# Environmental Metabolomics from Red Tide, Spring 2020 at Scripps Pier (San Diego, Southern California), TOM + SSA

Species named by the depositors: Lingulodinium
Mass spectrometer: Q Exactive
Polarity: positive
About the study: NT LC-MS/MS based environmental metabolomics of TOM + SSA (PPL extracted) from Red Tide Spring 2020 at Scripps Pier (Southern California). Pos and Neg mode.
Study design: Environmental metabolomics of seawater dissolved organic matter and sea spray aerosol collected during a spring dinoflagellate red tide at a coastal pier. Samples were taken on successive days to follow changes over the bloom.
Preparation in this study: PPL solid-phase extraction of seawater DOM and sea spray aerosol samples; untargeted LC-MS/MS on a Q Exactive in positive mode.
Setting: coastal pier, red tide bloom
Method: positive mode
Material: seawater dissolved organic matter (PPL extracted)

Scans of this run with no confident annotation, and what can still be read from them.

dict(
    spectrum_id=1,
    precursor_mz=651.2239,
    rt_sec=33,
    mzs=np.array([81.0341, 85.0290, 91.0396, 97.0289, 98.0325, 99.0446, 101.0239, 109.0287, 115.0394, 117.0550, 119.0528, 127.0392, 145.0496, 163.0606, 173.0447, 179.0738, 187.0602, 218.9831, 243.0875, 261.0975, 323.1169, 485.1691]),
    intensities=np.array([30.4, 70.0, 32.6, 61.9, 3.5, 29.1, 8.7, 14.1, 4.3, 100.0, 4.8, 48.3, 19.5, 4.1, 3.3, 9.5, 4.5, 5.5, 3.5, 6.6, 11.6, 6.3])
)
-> By mass alone: 145.0496 C6H9O4+, 127.0392 C6H7O3+, 117.0550 C5H9O3+, 109.0287 C6H5O2+, 101.0239 C4H5O3+, 99.0446 C5H7O2+, 97.0289 C5H5O2+, 91.0396 C3H7O3+.

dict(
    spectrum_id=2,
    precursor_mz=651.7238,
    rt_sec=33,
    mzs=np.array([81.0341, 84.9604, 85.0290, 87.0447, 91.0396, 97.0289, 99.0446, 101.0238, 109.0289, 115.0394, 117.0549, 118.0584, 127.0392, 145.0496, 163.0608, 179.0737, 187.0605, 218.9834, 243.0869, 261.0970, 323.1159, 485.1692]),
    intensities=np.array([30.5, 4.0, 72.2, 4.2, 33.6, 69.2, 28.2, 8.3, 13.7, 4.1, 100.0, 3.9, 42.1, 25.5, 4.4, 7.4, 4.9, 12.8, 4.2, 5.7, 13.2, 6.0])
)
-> By mass alone: 145.0496 C6H9O4+, 127.0392 C6H7O3+, 117.0549 C5H9O3+, 109.0289 C6H5O2+, 101.0238 C4H5O3+, 99.0446 C5H7O2+, 97.0289 C5H5O2+, 91.0396 C3H7O3+.

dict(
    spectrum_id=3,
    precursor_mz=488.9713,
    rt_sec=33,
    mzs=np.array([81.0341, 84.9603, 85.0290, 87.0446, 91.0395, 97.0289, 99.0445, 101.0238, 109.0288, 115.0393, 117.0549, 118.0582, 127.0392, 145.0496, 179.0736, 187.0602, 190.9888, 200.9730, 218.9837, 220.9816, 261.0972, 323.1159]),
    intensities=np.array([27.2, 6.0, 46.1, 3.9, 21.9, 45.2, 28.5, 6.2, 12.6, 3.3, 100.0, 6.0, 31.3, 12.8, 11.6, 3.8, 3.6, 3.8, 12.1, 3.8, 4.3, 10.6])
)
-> By mass alone: 145.0496 C6H9O4+, 127.0392 C6H7O3+, 117.0549 C5H9O3+, 109.0288 C6H5O2+, 101.0238 C4H5O3+, 99.0445 C5H7O2+, 97.0289 C5H5O2+, 91.0395 C3H7O3+.

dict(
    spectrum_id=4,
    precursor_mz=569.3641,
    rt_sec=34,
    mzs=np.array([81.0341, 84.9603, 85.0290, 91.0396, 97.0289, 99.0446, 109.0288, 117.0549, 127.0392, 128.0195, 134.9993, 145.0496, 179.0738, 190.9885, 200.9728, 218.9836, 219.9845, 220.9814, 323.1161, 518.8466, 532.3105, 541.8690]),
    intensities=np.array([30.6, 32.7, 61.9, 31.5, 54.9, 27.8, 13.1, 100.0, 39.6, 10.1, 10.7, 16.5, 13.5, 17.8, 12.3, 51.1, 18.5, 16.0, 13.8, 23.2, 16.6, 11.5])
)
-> By mass alone: 145.0496 C6H9O4+, 127.0392 C6H7O3+, 117.0549 C5H9O3+, 109.0288 C6H5O2+, 99.0446 C5H7O2+, 97.0289 C5H5O2+, 91.0396 C3H7O3+.

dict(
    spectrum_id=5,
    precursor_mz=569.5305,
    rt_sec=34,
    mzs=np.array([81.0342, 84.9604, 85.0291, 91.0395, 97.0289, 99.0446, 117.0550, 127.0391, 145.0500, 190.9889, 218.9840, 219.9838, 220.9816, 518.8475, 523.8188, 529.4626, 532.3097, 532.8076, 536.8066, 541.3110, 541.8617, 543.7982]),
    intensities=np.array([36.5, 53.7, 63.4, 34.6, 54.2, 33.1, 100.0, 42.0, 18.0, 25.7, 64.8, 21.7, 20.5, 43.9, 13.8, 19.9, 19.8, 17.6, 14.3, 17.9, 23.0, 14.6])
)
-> By mass alone: 145.0500 C6H9O4+, 127.0391 C6H7O3+, 117.0550 C5H9O3+, 99.0446 C5H7O2+, 97.0289 C5H5O2+, 91.0395 C3H7O3+.

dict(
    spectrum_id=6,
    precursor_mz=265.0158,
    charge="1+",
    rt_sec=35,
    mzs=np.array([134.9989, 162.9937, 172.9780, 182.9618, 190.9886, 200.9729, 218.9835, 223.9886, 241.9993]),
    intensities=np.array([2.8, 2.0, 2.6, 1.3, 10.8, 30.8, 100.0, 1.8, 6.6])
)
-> Reads as metal adduct ion.

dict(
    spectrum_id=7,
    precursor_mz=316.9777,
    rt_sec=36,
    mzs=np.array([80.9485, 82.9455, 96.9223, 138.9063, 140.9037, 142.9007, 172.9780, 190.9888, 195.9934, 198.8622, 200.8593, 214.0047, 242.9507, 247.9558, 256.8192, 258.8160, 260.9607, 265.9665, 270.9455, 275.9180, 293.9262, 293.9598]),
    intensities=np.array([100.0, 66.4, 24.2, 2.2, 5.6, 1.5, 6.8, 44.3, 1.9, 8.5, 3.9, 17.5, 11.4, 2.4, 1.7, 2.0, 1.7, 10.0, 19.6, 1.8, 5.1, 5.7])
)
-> Reads as inorganic or metal-containing ion.

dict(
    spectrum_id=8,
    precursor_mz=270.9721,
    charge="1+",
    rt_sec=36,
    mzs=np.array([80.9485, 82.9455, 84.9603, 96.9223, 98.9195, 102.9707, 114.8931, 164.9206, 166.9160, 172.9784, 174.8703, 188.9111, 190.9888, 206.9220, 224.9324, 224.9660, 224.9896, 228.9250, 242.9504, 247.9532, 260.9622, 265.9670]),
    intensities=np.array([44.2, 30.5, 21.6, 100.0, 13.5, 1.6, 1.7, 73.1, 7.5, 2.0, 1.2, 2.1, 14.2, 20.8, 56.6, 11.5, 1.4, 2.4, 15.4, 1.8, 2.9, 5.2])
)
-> Reads as inorganic or metal-containing ion.

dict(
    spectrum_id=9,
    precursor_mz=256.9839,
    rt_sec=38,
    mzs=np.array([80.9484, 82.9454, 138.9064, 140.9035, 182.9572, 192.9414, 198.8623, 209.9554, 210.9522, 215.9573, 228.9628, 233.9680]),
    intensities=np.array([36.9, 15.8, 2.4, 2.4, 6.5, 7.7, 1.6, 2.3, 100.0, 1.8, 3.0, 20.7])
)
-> Reads as inorganic or metal-containing ion.

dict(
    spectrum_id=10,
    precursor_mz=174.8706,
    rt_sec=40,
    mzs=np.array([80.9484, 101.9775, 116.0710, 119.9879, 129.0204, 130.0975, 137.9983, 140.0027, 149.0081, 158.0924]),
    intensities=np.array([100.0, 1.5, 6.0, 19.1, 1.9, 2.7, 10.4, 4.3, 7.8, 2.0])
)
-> Reads as inorganic or metal-containing ion.

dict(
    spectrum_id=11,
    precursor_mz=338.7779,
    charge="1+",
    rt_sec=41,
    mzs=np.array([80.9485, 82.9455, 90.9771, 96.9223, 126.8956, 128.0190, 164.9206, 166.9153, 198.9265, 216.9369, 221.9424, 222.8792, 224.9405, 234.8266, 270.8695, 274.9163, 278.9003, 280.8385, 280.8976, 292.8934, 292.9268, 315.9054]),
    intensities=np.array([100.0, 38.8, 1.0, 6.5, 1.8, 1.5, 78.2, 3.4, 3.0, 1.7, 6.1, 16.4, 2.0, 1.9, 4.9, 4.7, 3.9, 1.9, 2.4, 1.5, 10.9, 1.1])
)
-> Reads as inorganic or metal-containing ion.

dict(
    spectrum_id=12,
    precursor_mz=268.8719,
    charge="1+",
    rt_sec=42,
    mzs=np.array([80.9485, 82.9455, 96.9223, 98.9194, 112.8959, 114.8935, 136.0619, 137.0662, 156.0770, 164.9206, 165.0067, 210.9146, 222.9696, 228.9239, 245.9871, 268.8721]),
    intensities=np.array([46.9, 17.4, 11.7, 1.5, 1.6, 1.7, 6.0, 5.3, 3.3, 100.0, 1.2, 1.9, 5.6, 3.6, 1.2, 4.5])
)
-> Reads as inorganic or metal-containing ion.

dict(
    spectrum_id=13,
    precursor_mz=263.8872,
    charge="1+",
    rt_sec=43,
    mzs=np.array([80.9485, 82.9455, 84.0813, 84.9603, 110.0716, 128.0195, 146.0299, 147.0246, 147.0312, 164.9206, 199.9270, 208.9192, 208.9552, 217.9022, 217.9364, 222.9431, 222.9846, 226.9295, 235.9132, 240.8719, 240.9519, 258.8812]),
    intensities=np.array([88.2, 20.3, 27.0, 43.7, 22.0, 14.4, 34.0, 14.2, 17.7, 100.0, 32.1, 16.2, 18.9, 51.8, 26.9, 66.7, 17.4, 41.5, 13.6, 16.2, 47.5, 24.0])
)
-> Reads as inorganic or metal-containing ion.

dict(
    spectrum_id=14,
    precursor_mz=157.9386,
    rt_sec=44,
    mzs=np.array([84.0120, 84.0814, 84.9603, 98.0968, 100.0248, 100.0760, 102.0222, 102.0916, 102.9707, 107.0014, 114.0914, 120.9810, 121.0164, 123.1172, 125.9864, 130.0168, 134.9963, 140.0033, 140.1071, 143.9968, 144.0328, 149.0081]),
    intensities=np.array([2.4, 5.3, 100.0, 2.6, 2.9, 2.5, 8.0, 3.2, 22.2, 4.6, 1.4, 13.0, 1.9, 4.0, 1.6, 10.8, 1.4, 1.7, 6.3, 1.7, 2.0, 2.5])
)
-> Reads as inorganic or metal-containing ion.

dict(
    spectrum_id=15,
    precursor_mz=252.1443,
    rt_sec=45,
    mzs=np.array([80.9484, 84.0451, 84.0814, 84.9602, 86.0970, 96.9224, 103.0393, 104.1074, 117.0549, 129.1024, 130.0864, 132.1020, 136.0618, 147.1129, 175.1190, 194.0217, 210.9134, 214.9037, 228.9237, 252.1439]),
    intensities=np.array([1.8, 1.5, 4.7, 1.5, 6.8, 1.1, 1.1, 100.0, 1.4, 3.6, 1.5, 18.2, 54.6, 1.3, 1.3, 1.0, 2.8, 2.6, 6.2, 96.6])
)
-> C10H22NO6+; most likely C10H22NO6 as [M]+. No structure assigned. This scan alone may not settle the call.
Peak formulas, by exact mass: m/z 252.1439 C10H22NO6+ (precursor) | m/z 132.1020 C6H14NO2+ | m/z 104.1074 C5H14NO+ | m/z 86.0970 C5H12N+ | m/z 84.0814 C5H10N+
Candidates for C10H22NO6 [M]+, with the chance of each: C[N+](C)(C)CCOC(=O)C(O)C(O)C(O)CO (in silico) (0.14) | none of these (0.86)

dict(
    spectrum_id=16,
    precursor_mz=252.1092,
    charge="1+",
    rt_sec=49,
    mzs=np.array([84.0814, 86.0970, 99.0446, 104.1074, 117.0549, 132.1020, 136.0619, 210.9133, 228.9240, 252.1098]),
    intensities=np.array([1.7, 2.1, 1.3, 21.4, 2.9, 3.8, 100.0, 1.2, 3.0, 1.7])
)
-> Tentatively Deoxyadenosine, Nc1ncnc2c1ncn2C1CC(O)C(CO)O1 (C10H13N5O3, [M+H]+).
Peak formulas, by exact mass: m/z 252.1098 C10H14N5O3+ (precursor) | m/z 136.0619 C5H6N5+
Candidates for C10H13N5O3 [M+H]+, with the chance of each: Deoxyadenosine, Nc1ncnc2c1ncn2C1CC(O)C(CO)O1 (0.54) | 5'-deoxyadenosine, CC1OC(n2cnc3c(N)ncnc32)C(O)C1O (0.05) | none of these (0.41)

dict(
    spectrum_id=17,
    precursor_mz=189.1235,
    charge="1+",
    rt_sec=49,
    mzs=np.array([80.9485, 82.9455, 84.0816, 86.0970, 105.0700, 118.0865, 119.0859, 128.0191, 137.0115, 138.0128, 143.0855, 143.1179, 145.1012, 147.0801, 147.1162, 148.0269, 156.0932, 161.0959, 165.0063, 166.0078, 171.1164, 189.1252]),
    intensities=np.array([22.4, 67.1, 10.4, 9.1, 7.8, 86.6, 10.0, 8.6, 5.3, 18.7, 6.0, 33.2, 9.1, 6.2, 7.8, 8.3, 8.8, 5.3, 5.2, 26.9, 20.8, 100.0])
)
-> Mass differences fit CH2O2 to 143.1179. By mass alone: 143.1179 C7H15N2O+, 118.0865 C5H12NO2+, 86.0970 C5H12N+.

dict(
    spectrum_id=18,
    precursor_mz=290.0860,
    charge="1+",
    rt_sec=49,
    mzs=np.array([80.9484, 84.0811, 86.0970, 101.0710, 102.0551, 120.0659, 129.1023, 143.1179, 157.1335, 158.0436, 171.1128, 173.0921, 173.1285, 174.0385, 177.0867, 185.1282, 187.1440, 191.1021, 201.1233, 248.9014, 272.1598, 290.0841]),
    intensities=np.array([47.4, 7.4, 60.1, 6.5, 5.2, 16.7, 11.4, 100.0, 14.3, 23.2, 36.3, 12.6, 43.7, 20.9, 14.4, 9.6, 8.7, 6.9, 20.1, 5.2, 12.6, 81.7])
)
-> Mass differences fit C5H8O4 to 158.0436. By mass alone: 120.0659 C4H10NO3+, 102.0551 C4H8NO2+, 101.0710 C4H9N2O+, 86.0970 C5H12N+, 84.0811 C5H10N+. Possible markers: 86.0970 (leucine or isoleucine immonium).

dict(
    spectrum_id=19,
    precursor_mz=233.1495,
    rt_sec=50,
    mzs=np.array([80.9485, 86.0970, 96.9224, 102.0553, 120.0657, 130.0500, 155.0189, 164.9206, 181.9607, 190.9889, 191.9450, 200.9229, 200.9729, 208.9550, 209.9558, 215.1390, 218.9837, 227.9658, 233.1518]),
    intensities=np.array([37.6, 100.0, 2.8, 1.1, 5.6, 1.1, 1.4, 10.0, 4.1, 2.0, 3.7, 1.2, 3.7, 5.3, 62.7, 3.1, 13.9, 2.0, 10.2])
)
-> C10H21N2O4+; most likely C10H20N2O4 as [M+H]+. No structure assigned. Much of the strong signal is not assigned to this ion.

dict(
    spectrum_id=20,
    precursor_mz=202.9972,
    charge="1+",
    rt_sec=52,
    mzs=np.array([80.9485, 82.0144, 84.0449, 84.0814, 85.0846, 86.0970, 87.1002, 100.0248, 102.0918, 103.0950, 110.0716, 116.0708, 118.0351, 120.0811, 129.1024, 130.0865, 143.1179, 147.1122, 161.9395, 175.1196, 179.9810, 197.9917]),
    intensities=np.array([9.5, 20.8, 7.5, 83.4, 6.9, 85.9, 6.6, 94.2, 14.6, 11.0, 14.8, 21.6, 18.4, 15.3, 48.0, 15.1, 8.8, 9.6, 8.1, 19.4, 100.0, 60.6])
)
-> Unassigned.

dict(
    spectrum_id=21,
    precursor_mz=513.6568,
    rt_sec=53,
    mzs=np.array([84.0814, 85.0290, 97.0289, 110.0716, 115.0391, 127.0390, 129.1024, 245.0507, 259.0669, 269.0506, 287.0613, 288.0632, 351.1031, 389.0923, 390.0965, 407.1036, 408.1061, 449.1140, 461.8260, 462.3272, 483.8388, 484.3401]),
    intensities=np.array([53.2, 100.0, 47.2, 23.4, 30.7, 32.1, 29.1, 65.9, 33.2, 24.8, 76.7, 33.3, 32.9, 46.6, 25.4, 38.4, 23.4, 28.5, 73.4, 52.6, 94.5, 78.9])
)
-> By mass alone: 129.1024 C6H13N2O+, 127.0390 C6H7O3+, 115.0391 C5H7O3+, 110.0716 C5H8N3+, 97.0289 C5H5O2+, 85.0290 C4H5O2+, 84.0814 C5H10N+. Possible markers: 110.0716 (histidine immonium), 84.0814 (lysine or pipecolate immonium).

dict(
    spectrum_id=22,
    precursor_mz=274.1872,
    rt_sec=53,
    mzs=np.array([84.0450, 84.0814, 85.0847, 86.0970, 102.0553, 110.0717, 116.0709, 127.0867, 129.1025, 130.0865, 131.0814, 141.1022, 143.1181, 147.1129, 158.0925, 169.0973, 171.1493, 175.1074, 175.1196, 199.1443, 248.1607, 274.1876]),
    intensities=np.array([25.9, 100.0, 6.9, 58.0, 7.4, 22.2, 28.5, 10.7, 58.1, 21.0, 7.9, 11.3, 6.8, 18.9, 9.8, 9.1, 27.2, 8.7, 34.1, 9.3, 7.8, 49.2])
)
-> C11H24N5O3+; most likely C11H23N5O3 as [M+H]+. No structure assigned. Class: Carboxylic acids and derivatives.
Peak formulas, by exact mass: m/z 274.1876 C11H24N5O3+ (precursor) | m/z 199.1443 C10H19N2O2+ | m/z 175.1196 C6H15N4O2+ | m/z 175.1074 C7H15N2O3+ | m/z 171.1493 C9H19N2O+ | m/z 169.0973 C8H13N2O2+ | m/z 158.0925 C6H12N3O2+ | m/z 147.1129 C6H15N2O2+ | m/z 143.1181 C7H15N2O+ | m/z 141.1022 C7H13N2O+ | m/z 131.0814 C5H11N2O2+ | m/z 130.0865 C6H12NO2+ | m/z 129.1025 C6H13N2O+ | m/z 127.0867 C6H11N2O+ | m/z 116.0709 C5H10NO2+ | m/z 110.0717 C5H8N3+ | m/z 102.0553 C4H8NO2+ | m/z 86.0970 C5H12N+ | m/z 84.0814 C5H10N+ | m/z 84.0450 C4H6NO+
